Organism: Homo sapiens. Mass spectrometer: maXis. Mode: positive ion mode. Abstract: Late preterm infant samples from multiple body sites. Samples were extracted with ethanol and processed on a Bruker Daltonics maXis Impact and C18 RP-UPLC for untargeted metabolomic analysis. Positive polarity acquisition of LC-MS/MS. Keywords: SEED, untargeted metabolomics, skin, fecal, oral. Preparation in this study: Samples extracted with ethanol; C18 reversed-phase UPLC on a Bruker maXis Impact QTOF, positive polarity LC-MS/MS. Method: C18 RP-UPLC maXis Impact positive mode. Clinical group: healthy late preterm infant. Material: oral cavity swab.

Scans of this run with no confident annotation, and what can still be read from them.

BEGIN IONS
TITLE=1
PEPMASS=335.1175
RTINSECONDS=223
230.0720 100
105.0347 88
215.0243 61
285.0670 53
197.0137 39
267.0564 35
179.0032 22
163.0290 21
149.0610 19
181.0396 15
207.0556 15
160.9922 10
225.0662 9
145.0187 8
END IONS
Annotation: Losses from the precursor: C5H8 to 267.0564. Ranked ion formulas (unconfirmed): C15H19N4O3S+, score 0.39. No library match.

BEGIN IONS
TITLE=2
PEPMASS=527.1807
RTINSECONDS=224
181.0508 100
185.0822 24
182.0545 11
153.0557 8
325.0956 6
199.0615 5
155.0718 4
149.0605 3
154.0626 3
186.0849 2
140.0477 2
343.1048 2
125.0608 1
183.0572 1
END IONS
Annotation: [M+H]+ of C24H30O13; a weak lead is COc1cc(C(=O)OCC2OC(Oc3cc(OC)c(OC)c(OC)c3)C(O)C(O)C2O)cc(OC)c1O or something close to it. Likely class: Tannins. Estimated probability 0.53.
Assigned peaks: 153.0557 C8H9O3+; 181.0508 C9H9O4+; 185.0822 C9H13O4+; 199.0615 C9H11O5+; 325.0956 C15H17O8+
Possible structures for C24H30O13 [M+H]+ (probability): COc1cc(C(=O)OCC2OC(Oc3cc(OC)c(OC)c(OC)c3)C(O)C(O)C2O)cc(OC)c1O: 0.12; COc1cc(OC)c(OC2OC(COC(=O)c3cc(OC)c(O)c(OC)c3)C(O)C(O)C2O)c(OC)c1 (in silico): 0.04; not listed: 0.84

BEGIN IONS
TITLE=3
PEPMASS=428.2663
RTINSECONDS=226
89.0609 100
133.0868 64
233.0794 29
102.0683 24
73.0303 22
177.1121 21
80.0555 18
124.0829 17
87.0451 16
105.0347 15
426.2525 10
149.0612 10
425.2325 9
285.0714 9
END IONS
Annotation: By mass alone: 89.0609 C4H9O2+, 87.0451 C4H7O2+, 73.0303 C3H5O2+. No confident formula. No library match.

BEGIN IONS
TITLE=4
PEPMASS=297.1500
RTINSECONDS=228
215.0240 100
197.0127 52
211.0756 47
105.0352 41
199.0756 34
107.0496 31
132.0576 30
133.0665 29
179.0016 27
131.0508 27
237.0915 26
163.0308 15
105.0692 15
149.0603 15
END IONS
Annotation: Ion C19H21O3+, likely [M+H]+ of C19H20O3; structure open. Estimated probability 0.94.
Assigned peaks: 105.0352 C7H5O+ loss of C12H16O2; 105.0692 C8H9+ loss of C11H12O3; 107.0496 C7H7O+ loss of C12H14O2; 131.0508 C9H7O+ loss of C10H14O2; 133.0665 C9H9O+ loss of C10H12O2; 149.0603 C9H9O2+ loss of C10H12O; 199.0756 C13H11O2+ loss of C6H10O; 211.0756 C14H11O2+ loss of C5H10O; 237.0915 C16H13O2+ loss of C3H8O
Possible structures for C19H20O3 [M+H]+ (probability): acerogenin C, O=C1CCCCc2ccc(O)c(c2)Oc2ccc(cc2)CC1: 0.09; Acerogenin L, O=C1CCCCc2ccc(cc2)Oc2cc(ccc2O)CC1: 0.08; not listed: 0.83

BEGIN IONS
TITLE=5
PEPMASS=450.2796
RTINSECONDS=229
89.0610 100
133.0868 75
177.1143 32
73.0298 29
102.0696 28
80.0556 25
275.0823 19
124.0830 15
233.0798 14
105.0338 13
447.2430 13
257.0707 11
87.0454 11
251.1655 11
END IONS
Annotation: By mass alone: 89.0610 C4H9O2+, 87.0454 C4H7O2+, 73.0298 C3H5O2+. No confident formula. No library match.

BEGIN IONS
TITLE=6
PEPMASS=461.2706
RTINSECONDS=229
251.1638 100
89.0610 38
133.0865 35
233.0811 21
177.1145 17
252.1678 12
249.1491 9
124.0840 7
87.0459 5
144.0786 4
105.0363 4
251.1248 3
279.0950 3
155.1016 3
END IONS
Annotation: By mass alone: 89.0610 C4H9O2+, 87.0459 C4H7O2+. No confident formula. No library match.

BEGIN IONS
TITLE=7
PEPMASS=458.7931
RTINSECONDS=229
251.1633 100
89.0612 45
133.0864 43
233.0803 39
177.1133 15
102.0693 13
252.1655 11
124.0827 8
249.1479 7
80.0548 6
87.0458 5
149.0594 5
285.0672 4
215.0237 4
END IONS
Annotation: By mass alone: 89.0612 C4H9O2+, 87.0458 C4H7O2+. No confident formula. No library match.

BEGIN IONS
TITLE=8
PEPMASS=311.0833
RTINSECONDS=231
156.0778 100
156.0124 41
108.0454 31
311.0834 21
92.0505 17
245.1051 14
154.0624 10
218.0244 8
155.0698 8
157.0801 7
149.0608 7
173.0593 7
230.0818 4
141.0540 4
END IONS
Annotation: Likely Sulfadimethoxine, COc1cc(NS(=O)(=O)c2ccc(N)cc2)nc(OC)n1 (C12H14N4O4S, [M+H]+). Likely class: Benzene and substituted derivatives. Estimated probability 0.79.
Assigned peaks: 92.0505 C6H6N+; 108.0454 C6H6NO+; 141.0540 C7H9O3+ loss of C5H6N4OS; 149.0608 C9H9O2+ loss of C3H6N4O2S; 154.0624 C6H8N3O2+ loss of C6H7NO2S; 155.0698 C8H11O3+ loss of C4H4N4OS; 156.0124 C6H6NO2S+ loss of C6H9N3O2; 156.0778 C6H10N3O2+ loss of C6H5NO2S; 218.0244 C6H8N3O4S+ loss of C6H7N; 245.1051 C12H13N4O2+ loss of H2O2S; 311.0834 C12H15N4O4S+ (precursor)
Possible structures for C12H14N4O4S [M+H]+ (probability): Sulfadimethoxine, COc1cc(NS(=O)(=O)c2ccc(N)cc2)nc(OC)n1: 0.79; sulphamoprine, COc1cc(OC)nc(NS(=O)(=O)c2ccc(N)cc2)n1: 0.09; Sulfadoxine, COc1ncnc(NS(=O)(=O)c2ccc(N)cc2)c1OC: 0.05; not listed: 0.07

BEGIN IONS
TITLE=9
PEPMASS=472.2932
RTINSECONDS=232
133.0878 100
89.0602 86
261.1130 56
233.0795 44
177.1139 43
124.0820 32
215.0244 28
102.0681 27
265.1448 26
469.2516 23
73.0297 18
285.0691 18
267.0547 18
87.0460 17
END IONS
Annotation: Best ion formula, uncertain: C24H42NO8+. This scan alone may not settle the call. Estimated probability 0.73.
Assigned peaks: 73.0297 C3H5O2+; 87.0460 C4H7O2+; 89.0602 C4H9O2+; 133.0878 C6H13O3+; 177.1139 C8H17O4+; 233.0795 C13H13O4+; 265.1448 C15H21O4+

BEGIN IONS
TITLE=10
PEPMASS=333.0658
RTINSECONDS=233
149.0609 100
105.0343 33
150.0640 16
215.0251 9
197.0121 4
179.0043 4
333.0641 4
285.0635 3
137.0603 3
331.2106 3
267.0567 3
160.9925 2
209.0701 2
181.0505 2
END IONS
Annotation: Likely Sulfadimethoxine, COc1cc(NS(=O)(=O)c2ccc(N)cc2)nc(OC)n1 (C12H14N4O4S, [M+Na]+). Likely class: Benzene and substituted derivatives. This ion alone may not settle the call. Estimated probability 0.72.
Assigned peaks: 105.0343 C7H5O+; 149.0609 C9H9O2+ loss of C3H5N4NaO2S; 333.0641 C12H14N4NaO4S+ (precursor)

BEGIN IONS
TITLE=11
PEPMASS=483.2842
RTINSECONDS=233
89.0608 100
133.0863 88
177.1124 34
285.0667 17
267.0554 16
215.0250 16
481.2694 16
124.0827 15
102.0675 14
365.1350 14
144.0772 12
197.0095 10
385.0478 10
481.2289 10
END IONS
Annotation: Best ion formula, uncertain: C22H43O11+. Estimated probability 0.59.
Assigned peaks: 89.0608 C4H9O2+; 133.0863 C6H13O3+; 177.1124 C8H17O4+; 197.0095 C8H5O6+

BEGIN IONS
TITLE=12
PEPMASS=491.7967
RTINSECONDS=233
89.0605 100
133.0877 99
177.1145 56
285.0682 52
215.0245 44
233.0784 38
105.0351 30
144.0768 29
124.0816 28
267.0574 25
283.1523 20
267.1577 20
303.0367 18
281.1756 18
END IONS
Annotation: By mass alone: 89.0605 C4H9O2+. No confident formula. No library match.

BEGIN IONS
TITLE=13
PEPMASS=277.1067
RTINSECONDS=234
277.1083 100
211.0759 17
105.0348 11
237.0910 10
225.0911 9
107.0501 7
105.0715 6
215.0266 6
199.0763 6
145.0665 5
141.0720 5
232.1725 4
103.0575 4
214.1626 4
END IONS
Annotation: Best ion formula, uncertain: C15H17O5+.

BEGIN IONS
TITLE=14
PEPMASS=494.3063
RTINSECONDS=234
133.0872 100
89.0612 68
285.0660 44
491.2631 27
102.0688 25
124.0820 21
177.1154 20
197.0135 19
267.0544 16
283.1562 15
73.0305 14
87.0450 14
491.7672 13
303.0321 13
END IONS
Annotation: By mass alone: 89.0612 C4H9O2+, 87.0450 C4H7O2+. No confident formula. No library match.

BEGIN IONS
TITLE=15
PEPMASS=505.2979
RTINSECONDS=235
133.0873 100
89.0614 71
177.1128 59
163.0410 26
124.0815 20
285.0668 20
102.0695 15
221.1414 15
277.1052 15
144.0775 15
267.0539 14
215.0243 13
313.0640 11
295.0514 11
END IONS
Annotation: By mass alone: 89.0614 C4H9O2+. No confident formula. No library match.

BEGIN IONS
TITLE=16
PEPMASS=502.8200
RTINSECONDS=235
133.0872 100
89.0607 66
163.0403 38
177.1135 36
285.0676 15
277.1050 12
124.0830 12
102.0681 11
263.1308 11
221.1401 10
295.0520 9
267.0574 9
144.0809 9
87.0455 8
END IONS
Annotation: By mass alone: 89.0607 C4H9O2+, 87.0455 C4H7O2+. No confident formula. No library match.

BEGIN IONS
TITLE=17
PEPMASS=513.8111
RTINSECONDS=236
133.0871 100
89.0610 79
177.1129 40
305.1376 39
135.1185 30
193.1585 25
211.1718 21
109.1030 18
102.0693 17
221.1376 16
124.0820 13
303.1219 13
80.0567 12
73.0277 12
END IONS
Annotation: By mass alone: 135.1185 C10H15+, 109.1030 C8H13+, 89.0610 C4H9O2+, 73.0277 C3H5O2+. No confident formula. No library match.

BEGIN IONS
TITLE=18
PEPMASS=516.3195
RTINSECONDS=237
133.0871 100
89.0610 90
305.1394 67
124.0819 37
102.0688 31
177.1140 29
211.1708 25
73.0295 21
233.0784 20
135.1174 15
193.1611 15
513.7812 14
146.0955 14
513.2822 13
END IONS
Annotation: Best ion formula, uncertain: C26H46NO9+. This scan alone may not settle the call. Estimated probability 0.72.
Assigned peaks: 73.0295 C3H5O2+; 89.0610 C4H9O2+; 133.0871 C6H13O3+; 135.1174 C10H15+; 146.0955 C10H12N+; 177.1140 C8H17O4+; 193.1611 C13H21O+; 211.1708 C13H23O2+

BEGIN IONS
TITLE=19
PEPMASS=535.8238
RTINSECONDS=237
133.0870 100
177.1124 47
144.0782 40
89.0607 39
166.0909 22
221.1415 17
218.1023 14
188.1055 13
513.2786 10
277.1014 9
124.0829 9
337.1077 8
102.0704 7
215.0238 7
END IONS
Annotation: By mass alone: 89.0607 C4H9O2+. No confident formula. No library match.

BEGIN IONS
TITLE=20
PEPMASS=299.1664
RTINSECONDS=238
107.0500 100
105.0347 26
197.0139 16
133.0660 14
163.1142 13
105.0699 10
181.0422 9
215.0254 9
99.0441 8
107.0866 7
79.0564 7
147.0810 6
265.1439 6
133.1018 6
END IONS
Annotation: Ion C19H23O3+, likely [M+H]+ of C19H22O3; structure open. Estimated probability 0.71.
Assigned peaks: 99.0441 C5H7O2+; 105.0347 C7H5O+ loss of C12H18O2; 105.0699 C8H9+ loss of C11H14O3; 107.0500 C7H7O+ loss of C12H16O2; 107.0866 C8H11+ loss of C11H12O3; 133.0660 C9H9O+ loss of C10H14O2; 133.1018 C10H13+ loss of C9H10O3; 147.0810 C10H11O+ loss of C9H12O2

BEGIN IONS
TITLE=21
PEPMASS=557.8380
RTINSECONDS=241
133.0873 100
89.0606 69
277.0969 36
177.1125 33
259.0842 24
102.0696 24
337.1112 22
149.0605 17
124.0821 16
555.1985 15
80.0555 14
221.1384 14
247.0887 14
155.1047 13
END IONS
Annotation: By mass alone: 89.0606 C4H9O2+. No confident formula. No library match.

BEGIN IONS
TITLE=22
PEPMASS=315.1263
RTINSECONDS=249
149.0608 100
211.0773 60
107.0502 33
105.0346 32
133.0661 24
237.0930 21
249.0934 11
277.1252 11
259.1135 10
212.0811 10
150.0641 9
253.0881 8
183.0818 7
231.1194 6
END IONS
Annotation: Tentatively Diethylene glycol dibenzoate, O=C(OCCOCCOC(=O)c1ccccc1)c1ccccc1 (C18H18O5, [M+H]+). This scan alone may not settle the call. Estimated probability 0.68.
Assigned peaks: 105.0346 C7H5O+; 107.0502 C7H7O+; 133.0661 C9H9O+ loss of C9H10O4; 149.0608 C9H9O2+ loss of C9H10O3; 183.0818 C13H11O+ loss of C5H8O4; 211.0773 C14H11O2+ loss of C4H8O3; 237.0930 C16H13O2+ loss of C2H6O3; 249.0934 C17H13O2+ loss of CH6O3; 253.0881 C16H13O3+ loss of C2H6O2
Possible structures for C18H18O5 [M+H]+ (probability): Diethylene glycol dibenzoate, O=C(OCCOCCOC(=O)c1ccccc1)c1ccccc1: 0.68; not listed: 0.32

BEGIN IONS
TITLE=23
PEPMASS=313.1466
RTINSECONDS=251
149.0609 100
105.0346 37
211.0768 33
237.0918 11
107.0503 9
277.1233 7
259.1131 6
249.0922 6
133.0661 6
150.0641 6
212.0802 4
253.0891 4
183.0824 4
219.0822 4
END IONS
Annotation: Ion C19H21O4+, likely [M+H]+ of C19H20O4; structure open. This scan alone may not settle the call. Estimated probability 0.71.
Assigned peaks: 105.0346 C7H5O+; 107.0503 C7H7O+; 133.0661 C9H9O+ loss of C10H12O3; 149.0609 C9H9O2+ loss of C10H12O2; 211.0768 C14H11O2+ loss of C5H10O2; 237.0918 C16H13O2+ loss of C3H8O2; 249.0922 C17H13O2+ loss of C2H8O2; 259.1131 C19H15O+ loss of 3 H2O; 277.1233 C19H17O2+ loss of 2 H2O

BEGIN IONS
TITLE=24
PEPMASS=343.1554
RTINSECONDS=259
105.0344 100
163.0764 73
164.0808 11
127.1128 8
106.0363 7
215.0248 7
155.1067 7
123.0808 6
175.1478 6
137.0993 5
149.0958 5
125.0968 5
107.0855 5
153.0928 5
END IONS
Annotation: Tentatively Di(propylene glycol) dibenzoate, CC(COCC(C)OC(=O)c1ccccc1)OC(=O)c1ccccc1 (C20H22O5, [M+H]+). Estimated probability 0.55.
Assigned peaks: 105.0344 C7H5O+; 107.0855 C8H11+; 123.0808 C8H11O+; 125.0968 C8H13O+; 127.1128 C8H15O+; 149.0958 C10H13O+ loss of C10H10O4; 153.0928 C9H13O2+ loss of C11H10O3; 155.1067 C9H15O2+ loss of C11H8O3; 163.0764 C10H11O2+ loss of C10H12O3; 175.1478 C13H19+ loss of C7H4O5
Possible structures for C20H22O5 [M+H]+ (probability): Di(propylene glycol) dibenzoate, CC(COCC(C)OC(=O)c1ccccc1)OC(=O)c1ccccc1: 0.55; 2-(2-benzoyloxypropoxy)propyl benzoate, CC(COC(=O)c1ccccc1)OCC(C)OC(=O)c1ccccc1: 0.15; 3-(3-benzoyloxypropoxy)propyl benzoate, O=C(OCCCOCCCOC(=O)c1ccccc1)c1ccccc1: 0.13; 2-(1-benzoyloxypropan-2-yloxy)propyl benzoate, CC(COC(=O)c1ccccc1)OC(C)COC(=O)c1ccccc1: 0.05; not listed: 0.12

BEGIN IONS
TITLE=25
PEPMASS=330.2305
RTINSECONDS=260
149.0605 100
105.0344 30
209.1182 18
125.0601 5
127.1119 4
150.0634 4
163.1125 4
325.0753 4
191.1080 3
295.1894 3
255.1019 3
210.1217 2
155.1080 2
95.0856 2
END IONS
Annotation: Ion C17H32NO5+, likely [M+NH4]+ of C17H28O5; structure open. This scan alone may not settle the call. Estimated probability 0.76.
Assigned peaks: 105.0344 C7H5O+; 125.0601 C7H9O2+; 127.1119 C8H15O+; 149.0605 C9H9O2+ loss of C8H23NO3

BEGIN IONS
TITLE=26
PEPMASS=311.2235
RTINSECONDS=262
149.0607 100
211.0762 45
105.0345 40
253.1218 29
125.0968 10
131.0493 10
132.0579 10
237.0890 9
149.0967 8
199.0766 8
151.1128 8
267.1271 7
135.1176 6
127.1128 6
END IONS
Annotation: Best ion formula, uncertain: C18H31O4+. Estimated probability 0.55.
Assigned peaks: 105.0345 C7H5O+; 125.0968 C8H13O+ loss of C10H18O3; 127.1128 C8H15O+ loss of C10H16O3; 131.0493 C9H7O+ loss of C9H24O3; 135.1176 C10H15+ loss of C8H16O4; 149.0607 C9H9O2+ loss of C9H22O2; 149.0967 C10H13O+ loss of C8H18O3; 151.1128 C10H15O+ loss of C8H16O3

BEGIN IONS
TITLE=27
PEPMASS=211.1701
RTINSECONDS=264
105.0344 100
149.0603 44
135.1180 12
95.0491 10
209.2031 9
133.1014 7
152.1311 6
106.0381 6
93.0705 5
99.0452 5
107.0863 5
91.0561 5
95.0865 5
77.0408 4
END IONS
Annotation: Ion formula C13H23O2+; adduct and structure open.

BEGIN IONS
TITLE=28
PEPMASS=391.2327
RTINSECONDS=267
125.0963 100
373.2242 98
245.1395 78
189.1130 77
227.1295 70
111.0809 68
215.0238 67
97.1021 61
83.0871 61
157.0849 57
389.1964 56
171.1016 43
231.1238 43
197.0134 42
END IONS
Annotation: Best ion formula, uncertain: C19H35O8+.
Assigned peaks: 83.0871 C6H11+; 97.1021 C7H13+; 111.0809 C7H11O+; 125.0963 C8H13O+; 157.0849 C8H13O3+; 171.1016 C9H15O3+; 189.1130 C9H17O4+; 227.1295 C12H19O4+ loss of C7H16O4; 231.1238 C11H19O5+ loss of C8H16O3; 245.1395 C12H21O5+ loss of C7H14O3; 373.2242 C19H33O7+ loss of H2O

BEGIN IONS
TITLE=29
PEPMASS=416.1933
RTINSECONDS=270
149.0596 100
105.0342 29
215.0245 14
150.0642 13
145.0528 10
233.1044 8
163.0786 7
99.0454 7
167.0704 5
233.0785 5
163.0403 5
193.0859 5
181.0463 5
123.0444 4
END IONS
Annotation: Best ion formula, uncertain: C19H30NO9+. Estimated probability 0.67.
Assigned peaks: 99.0454 C5H7O2+; 105.0342 C7H5O+; 123.0444 C7H7O2+; 149.0596 C9H9O2+; 163.0403 C9H7O3+; 167.0704 C9H11O3+; 193.0859 C11H13O3+; 233.1044 C10H17O6+ loss of C9H13NO3
Possible structures for C19H26O9 [M+NH4]+ (probability): O=C(O)CCC(=O)OCCOCCOCCOCCOC(=O)c1ccccc1 (in silico): 0.17; not listed: 0.83
